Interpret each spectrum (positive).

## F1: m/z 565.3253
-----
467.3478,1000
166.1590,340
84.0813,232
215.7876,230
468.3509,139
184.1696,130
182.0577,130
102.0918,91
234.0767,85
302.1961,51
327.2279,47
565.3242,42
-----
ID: Mass differences fit H3PO4 to 467.3478. Fragments with one fitting formula: 166.1590 C11H20N+, 102.0918 C5H12NO+, 84.0813 C5H10N+. Tentative formulas, best first: C26H50N2O9P+ 0.15. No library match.

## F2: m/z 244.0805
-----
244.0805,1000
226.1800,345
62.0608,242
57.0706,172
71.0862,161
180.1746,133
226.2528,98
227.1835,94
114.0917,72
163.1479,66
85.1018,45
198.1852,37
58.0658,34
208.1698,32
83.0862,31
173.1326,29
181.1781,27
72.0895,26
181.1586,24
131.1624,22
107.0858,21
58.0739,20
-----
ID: Fragments with one fitting formula: 114.0917 C6H12NO+. Formula: undetermined. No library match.

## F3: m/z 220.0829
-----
220.0829,1000 "precursor"
202.0725,196 "C9H8N5O+"
164.1068,107
161.0962,87
192.0878,85 "C8H10N5O+"
152.1070,25
177.0768,22 "C8H9N4O+"
164.0570,21 "C6H6N5O+"
58.0658,20
175.0609,20 "C8H7N4O+"
86.0970,19
114.0918,17
185.0453,17 "C9H5N4O+"
120.0809,16
79.9196,16
134.0599,16
162.0551,16
143.1877,14
179.8634,14
104.0113,14
87.8835,14
73.0650,14
-----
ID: C9H10N5O2+; most likely C9H9N5O2 as [M+H]+. No structure assigned. Estimated probability 0.88.
Structure candidates for C9H9N5O2 [M+H]+, most likely first: 2-amino-6-propanoyl-3H-pteridin-4-one, CCC(=O)c1cnc2nc(N)[nH]c(=O)c2n1: 0.12 | 2-amino-7-propanoyl-3H-pteridin-4-one, CCC(=O)c1cnc2c(=O)[nH]c(N)nc2n1: 0.03 | none of these: 0.85
